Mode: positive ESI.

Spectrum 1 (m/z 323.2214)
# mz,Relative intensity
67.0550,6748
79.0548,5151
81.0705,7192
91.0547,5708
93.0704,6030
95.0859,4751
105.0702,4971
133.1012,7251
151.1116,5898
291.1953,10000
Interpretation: Neutral losses: CH4O to 291.1953. Main product ions: 291.1953 C18H27O3+, 151.1116 C10H15O+, 133.1012 C10H13+, 93.0704 C7H9+, 81.0705 C6H9+, 67.0550 C5H7+. A weak lead: FA 18:4;O2 methyl ester, C19H30O4, [M+H]+. Collision energy 27.5.

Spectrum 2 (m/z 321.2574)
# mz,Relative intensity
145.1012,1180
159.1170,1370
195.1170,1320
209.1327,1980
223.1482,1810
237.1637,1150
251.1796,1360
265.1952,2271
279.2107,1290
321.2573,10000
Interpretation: Neutral losses: C3H6 to 279.2107, C4H8 to 265.1952. Best ion formula, uncertain: C24H33+. This spectrum alone may not be enough to confirm it. Collision energy 27.5.
Possible structures for C24H36O2 [M+H-2H2O]+ (probability): 23% CC12CCC(O)CC1=CC(O)C1C2CCC2(C)C(C3=CCCC3)CCC12; 5% CC#CC(C)(O)C1CCC2C3CC=C4CC(O)CCC4(C)C3CCC21C; 5% CC12CCC(C3=CCCC3)CC1=CC(O)C1C2CCC2(C)C(O)CCC12; 67% other

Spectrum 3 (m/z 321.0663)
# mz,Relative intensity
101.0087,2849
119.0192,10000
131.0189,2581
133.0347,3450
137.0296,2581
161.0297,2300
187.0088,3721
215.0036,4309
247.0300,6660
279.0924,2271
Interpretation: Not annotated. Collision energy 27.5.

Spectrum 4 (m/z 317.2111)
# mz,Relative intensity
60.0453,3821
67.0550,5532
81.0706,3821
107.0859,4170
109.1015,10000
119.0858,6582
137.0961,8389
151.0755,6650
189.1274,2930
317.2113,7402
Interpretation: Fragments: 137.0961 C9H13O+, 109.1015 C8H13+. C20H29O3+; most likely C20H28O3 as [M+H]+. No structure assigned. Collision energy 27.5.
Possible structures for C20H28O3 [M+H]+ (probability): 18% hydroxyretinoate, CC(C=CC1=C(C)C(O)CCC1(C)C)=CC=CC(C)=CC(=O)O; 7% CC(C=CC1=C(C)C(=O)C(O)CC1(C)C)=CC=CC(C)=CCO; 5% CC(C=CC=C(C)C=CC(=O)C1(C)CC(O)CC1(C)C)=CC=O; 3% CC(C=CC=C(C)C=CC12OC1(C)CC(O)CC2(C)C)=CC=O (in silico); 67% other

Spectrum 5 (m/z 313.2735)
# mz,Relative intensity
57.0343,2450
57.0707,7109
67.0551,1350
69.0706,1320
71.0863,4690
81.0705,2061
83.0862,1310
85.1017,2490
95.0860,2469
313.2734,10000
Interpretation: Peaks explained: 95.0860 C7H11+, 85.1017 C6H13+, 71.0863 C5H11+, 57.0707 C4H9+. Likely the lipid MG 16:0 (C19H38O4, [M+H-H2O]+). Collision energy 27.5.

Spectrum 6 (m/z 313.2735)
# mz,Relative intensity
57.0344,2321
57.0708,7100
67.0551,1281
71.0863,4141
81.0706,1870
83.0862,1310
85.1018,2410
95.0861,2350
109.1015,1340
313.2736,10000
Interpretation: Assigned ions: 95.0861 C7H11+, 85.1018 C6H13+, 81.0706 C6H9+, 71.0863 C5H11+, 57.0708 C4H9+, 57.0344 C3H5O+. Likely the lipid MG 16:0 (C19H38O4, [M+H-H2O]+). Collision energy 27.5.

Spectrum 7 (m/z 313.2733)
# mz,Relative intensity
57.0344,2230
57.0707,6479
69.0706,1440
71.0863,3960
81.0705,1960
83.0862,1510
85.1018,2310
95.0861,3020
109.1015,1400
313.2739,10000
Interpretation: Fragment formulas: 95.0861 C7H11+, 85.1018 C6H13+, 71.0863 C5H11+, 57.0707 C4H9+. Likely the lipid MG 16:0 (C19H38O4, [M+H-H2O]+). Collision energy 27.5.

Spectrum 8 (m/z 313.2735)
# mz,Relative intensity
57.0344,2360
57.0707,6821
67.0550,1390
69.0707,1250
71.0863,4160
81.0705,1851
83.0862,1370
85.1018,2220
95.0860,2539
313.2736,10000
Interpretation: Assigned ions: 95.0860 C7H11+, 71.0863 C5H11+, 57.0707 C4H9+. A weak lead: MG 16:0, C19H38O4, [M+H-H2O]+. Collision energy 27.5.

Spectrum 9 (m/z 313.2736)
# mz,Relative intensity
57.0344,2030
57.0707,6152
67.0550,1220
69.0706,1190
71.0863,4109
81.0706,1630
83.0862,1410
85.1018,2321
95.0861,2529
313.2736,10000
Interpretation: Peaks explained: 95.0861 C7H11+, 85.1018 C6H13+, 81.0706 C6H9+, 71.0863 C5H11+, 57.0707 C4H9+, 57.0344 C3H5O+. Likely the lipid MG 16:0 (C19H38O4, [M+H-H2O]+). Collision energy 27.5.

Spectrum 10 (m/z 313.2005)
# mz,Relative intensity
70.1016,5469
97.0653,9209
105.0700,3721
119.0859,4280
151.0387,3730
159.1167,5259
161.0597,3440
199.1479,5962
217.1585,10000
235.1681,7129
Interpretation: Fragments: 217.1585 C15H21O+, 97.0653 C6H9O+. C17H29O5+; most likely C17H28O5 as [M+H]+. No structure assigned. Collision energy 27.5.

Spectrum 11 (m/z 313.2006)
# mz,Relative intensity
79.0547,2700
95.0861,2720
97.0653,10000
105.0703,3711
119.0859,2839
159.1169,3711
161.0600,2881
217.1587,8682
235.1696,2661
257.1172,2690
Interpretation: C17H29O5+; most likely C17H28O5 as [M+H]+. No structure assigned. Collision energy 27.5.

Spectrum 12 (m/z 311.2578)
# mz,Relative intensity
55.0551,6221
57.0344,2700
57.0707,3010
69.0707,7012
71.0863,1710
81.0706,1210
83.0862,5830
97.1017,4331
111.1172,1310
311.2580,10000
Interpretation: Peaks explained: 97.1017 C7H13+, 83.0862 C6H11+, 69.0707 C5H9+, 57.0707 C4H9+, 57.0344 C3H5O+, 55.0551 C4H7+. A weak lead: MG 16:1, C19H36O4, [M+H-H2O]+. Collision energy 27.5.

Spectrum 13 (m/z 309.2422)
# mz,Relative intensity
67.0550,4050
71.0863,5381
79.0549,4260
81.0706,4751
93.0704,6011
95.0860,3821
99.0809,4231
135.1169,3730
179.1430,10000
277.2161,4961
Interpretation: Neutral losses: CH4O to 277.2161. Assigned ions: 277.2161 C18H29O2+, 179.1430 C12H19O+, 93.0704 C7H9+, 71.0863 C5H11+. A weak lead: FA 18:3;O methyl ester, C19H32O3, [M+H]+. Collision energy 27.5.

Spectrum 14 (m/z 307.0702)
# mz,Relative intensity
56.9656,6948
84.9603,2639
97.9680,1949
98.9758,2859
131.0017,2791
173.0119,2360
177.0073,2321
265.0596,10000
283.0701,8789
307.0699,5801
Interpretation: Reads as calcium adduct ion (CaC10H19O8+). Collision energy 27.5.

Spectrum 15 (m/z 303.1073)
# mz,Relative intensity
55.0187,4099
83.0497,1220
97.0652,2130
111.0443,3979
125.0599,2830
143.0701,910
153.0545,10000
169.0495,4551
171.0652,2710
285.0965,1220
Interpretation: Neutral losses: H2O to 285.0965, C5H8O4 to 171.0652. Fragments: 169.0495 C8H9O4+, 153.0545 C8H9O3+, 111.0443 C6H7O2+, 55.0187 C3H3O+. C13H19O8+; most likely C13H18O8 as [M+H]+. No structure assigned. Collision energy 27.5.

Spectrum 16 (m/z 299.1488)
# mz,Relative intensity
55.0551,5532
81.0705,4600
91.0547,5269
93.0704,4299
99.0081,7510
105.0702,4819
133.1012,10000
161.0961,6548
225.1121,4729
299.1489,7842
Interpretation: Main product ions: 133.1012 C10H13+, 99.0081 C4H3O3+. C15H23O6+; most likely C15H22O6 as [M+H]+. No structure assigned. Collision energy 27.5.

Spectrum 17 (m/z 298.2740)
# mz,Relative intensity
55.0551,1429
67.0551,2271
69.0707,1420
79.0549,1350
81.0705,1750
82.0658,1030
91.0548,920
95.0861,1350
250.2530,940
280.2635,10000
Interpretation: Neutral losses: H2O to 280.2635. Main product ions: 280.2635 C18H34NO+, 81.0705 C6H9+, 67.0551 C5H7+. A weak lead: SPB 18:2;O2, C18H35NO2, [M+H]+. Collision energy 27.5.

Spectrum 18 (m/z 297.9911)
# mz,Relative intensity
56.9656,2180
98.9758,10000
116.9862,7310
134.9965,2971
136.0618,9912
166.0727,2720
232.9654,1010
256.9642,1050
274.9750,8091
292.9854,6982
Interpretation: Reads as calcium adduct ion (CaC15H7O3Na+). Collision energy 27.5.

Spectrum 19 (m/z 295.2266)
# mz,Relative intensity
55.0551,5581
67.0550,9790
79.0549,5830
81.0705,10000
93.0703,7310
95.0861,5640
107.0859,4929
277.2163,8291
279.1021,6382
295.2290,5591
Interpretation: Neutral losses: H2O to 277.2163. Small ions: 107.0859 C8H11+, 95.0861 C7H11+, 93.0703 C7H9+. Collision energy 27.5.

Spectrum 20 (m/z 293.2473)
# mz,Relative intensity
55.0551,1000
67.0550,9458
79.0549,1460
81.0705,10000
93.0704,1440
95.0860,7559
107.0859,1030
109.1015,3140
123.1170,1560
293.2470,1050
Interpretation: Assigned ions: 123.1170 C9H15+, 109.1015 C8H13+, 95.0860 C7H11+, 81.0705 C6H9+, 79.0549 C6H7+, 67.0550 C5H7+. A weak lead: FA 18:3 methyl ester, C19H32O2, [M+H]+. Collision energy 27.5.

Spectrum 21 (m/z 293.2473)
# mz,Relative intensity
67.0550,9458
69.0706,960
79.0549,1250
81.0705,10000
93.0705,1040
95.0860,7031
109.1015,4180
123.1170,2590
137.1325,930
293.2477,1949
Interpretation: Fragment formulas: 81.0705 C6H9+, 67.0550 C5H7+. A weak lead: FA 18:3 methyl ester, C19H32O2, [M+H]+. Collision energy 27.5.

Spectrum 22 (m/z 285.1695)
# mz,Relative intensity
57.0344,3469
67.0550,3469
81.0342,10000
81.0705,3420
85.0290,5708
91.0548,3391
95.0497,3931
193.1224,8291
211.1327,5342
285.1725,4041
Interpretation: Peaks explained: 211.1327 C12H19O3+, 193.1224 C12H17O2+, 85.0290 C4H5O2+, 81.0342 C5H5O+. C15H25O5+; most likely C15H24O5 as [M+H]+. No structure assigned. Likely class: Fatty Acyls. Collision energy 27.5.
Possible structures for C15H24O5 [M+H]+ (probability): 11% O=C(CCCCCCCc1ccco1)OCC(O)CO (in silico); 10% CCC=CCC1C(=O)CCC1CC(=O)OCC(O)CO; 79% other

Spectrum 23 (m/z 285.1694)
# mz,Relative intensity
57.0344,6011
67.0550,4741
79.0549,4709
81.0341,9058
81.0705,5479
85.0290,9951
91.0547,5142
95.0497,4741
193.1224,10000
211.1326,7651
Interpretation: Assigned ions: 211.1326 C12H19O3+, 193.1224 C12H17O2+, 85.0290 C4H5O2+, 81.0341 C5H5O+. C15H25O5+; most likely C15H24O5 as [M+H]+. No structure assigned. Collision energy 27.5.
Possible structures for C15H24O5 [M+H]+ (probability): 11% O=C(CCCCCCCc1ccco1)OCC(O)CO (in silico); 10% CCC=CCC1C(=O)CCC1CC(=O)OCC(O)CO; 79% other

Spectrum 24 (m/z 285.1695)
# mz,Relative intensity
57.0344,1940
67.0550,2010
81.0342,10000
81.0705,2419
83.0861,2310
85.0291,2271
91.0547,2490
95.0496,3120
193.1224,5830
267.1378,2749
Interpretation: Fragment formulas: 193.1224 C12H17O2+, 95.0496 C6H7O+, 91.0547 C7H7+, 81.0342 C5H5O+. C15H25O5+; most likely C15H24O5 as [M+H]+. No structure assigned. Likely class: Fatty Acyls. Collision energy 27.5.
Possible structures for C15H24O5 [M+H]+ (probability): 11% O=C(CCCCCCCc1ccco1)OCC(O)CO (in silico); 10% CCC=CCC1C(=O)CCC1CC(=O)OCC(O)CO; 79% other

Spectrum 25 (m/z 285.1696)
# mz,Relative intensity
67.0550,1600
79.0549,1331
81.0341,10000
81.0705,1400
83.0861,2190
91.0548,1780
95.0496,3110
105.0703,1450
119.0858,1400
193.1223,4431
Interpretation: Fragments: 193.1223 C12H17O2+, 95.0496 C6H7O+, 81.0341 C5H5O+. C15H25O5+; most likely C15H24O5 as [M+H]+. No structure assigned. Likely class: Fatty Acyls. Collision energy 27.5.
Possible structures for C15H24O5 [M+H]+ (probability): 11% O=C(CCCCCCCc1ccco1)OCC(O)CO (in silico); 10% CCC=CCC1C(=O)CCC1CC(=O)OCC(O)CO; 79% other

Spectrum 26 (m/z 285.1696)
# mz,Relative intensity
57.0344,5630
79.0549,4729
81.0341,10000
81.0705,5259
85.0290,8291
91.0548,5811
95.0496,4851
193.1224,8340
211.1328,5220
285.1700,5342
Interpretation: Main product ions: 193.1224 C12H17O2+, 91.0548 C7H7+, 85.0290 C4H5O2+, 81.0705 C6H9+, 81.0341 C5H5O+, 57.0344 C3H5O+. C15H25O5+; most likely C15H24O5 as [M+H]+. No structure assigned. Likely class: Fatty Acyls. Collision energy 27.5.
Possible structures for C15H24O5 [M+H]+ (probability): 11% O=C(CCCCCCCc1ccco1)OCC(O)CO (in silico); 10% CCC=CCC1C(=O)CCC1CC(=O)OCC(O)CO; 79% other

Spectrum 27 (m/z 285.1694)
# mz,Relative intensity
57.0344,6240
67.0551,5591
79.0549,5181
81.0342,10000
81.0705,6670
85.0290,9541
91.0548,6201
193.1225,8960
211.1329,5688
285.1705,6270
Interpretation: Fragment formulas: 193.1225 C12H17O2+, 85.0290 C4H5O2+, 81.0705 C6H9+, 81.0342 C5H5O+. C15H25O5+; most likely C15H24O5 as [M+H]+. No structure assigned. Likely class: Fatty Acyls. Collision energy 27.5.
Possible structures for C15H24O5 [M+H]+ (probability): 11% O=C(CCCCCCCc1ccco1)OCC(O)CO (in silico); 10% CCC=CCC1C(=O)CCC1CC(=O)OCC(O)CO; 79% other

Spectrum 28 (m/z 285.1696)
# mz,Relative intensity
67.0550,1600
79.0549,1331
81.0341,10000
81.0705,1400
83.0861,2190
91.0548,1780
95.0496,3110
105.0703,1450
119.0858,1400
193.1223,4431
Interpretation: Main product ions: 193.1223 C12H17O2+, 81.0341 C5H5O+. C15H25O5+; most likely C15H24O5 as [M+H]+. No structure assigned. Likely class: Fatty Acyls. Collision energy 27.5.
Possible structures for C15H24O5 [M+H]+ (probability): 11% O=C(CCCCCCCc1ccco1)OCC(O)CO (in silico); 10% CCC=CCC1C(=O)CCC1CC(=O)OCC(O)CO; 79% other

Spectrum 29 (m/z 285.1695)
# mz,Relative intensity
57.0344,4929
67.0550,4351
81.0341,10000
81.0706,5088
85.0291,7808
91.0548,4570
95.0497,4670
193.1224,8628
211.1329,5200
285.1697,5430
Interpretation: Assigned ions: 211.1329 C12H19O3+, 193.1224 C12H17O2+, 85.0291 C4H5O2+, 81.0706 C6H9+, 81.0341 C5H5O+, 57.0344 C3H5O+. C15H25O5+; most likely C15H24O5 as [M+H]+. No structure assigned. Likely class: Fatty Acyls. Collision energy 27.5.
Possible structures for C15H24O5 [M+H]+ (probability): 11% O=C(CCCCCCCc1ccco1)OCC(O)CO (in silico); 10% CCC=CCC1C(=O)CCC1CC(=O)OCC(O)CO; 79% other

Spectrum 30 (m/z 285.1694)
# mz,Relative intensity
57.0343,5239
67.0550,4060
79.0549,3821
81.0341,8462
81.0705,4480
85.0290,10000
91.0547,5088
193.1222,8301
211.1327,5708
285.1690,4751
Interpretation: Fragment formulas: 211.1327 C12H19O3+, 193.1222 C12H17O2+, 85.0290 C4H5O2+, 81.0341 C5H5O+. C15H25O5+; most likely C15H24O5 as [M+H]+. No structure assigned. Likely class: Fatty Acyls. Collision energy 27.5.
Possible structures for C15H24O5 [M+H]+ (probability): 11% O=C(CCCCCCCc1ccco1)OCC(O)CO (in silico); 10% CCC=CCC1C(=O)CCC1CC(=O)OCC(O)CO; 79% other

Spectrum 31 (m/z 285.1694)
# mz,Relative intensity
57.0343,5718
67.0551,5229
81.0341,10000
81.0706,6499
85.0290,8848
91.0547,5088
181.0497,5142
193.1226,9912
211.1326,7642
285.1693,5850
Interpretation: C15H25O5+; most likely C15H24O5 as [M+H]+. No structure assigned. Likely class: Fatty Acyls. Collision energy 27.5.
Possible structures for C15H24O5 [M+H]+ (probability): 11% O=C(CCCCCCCc1ccco1)OCC(O)CO (in silico); 10% CCC=CCC1C(=O)CCC1CC(=O)OCC(O)CO; 79% other

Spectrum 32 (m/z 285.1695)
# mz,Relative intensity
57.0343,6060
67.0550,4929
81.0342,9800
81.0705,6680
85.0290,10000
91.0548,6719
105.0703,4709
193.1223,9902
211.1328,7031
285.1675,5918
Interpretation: Small ions: 105.0703 C8H9+, 91.0548 C7H7+. Collision energy 27.5.

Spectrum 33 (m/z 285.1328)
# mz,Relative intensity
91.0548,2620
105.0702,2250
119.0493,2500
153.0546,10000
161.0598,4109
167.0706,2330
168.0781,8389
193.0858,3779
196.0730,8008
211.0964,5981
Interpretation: Neutral losses: C6H12O6 to 105.0702. Main product ions: 211.0964 C11H15O4+, 193.0858 C11H13O3+, 153.0546 C8H9O3+, 91.0548 C7H7+. C14H21O6+; most likely C14H20O6 as [M+H]+. No structure assigned. Collision energy 27.5.

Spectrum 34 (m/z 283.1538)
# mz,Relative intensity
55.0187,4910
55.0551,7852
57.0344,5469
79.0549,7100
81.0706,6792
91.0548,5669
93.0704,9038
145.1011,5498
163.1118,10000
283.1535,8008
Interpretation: C15H23O5+; most likely C15H22O5 as [M+H]+. No structure assigned. Collision energy 27.5.

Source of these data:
Source given for the study: Liriodendron chinense
Mass spectrometer: Q Exactive
Dataset: Reference metabolome of Liriodendron chinense, several tissues, redundant spectra removed
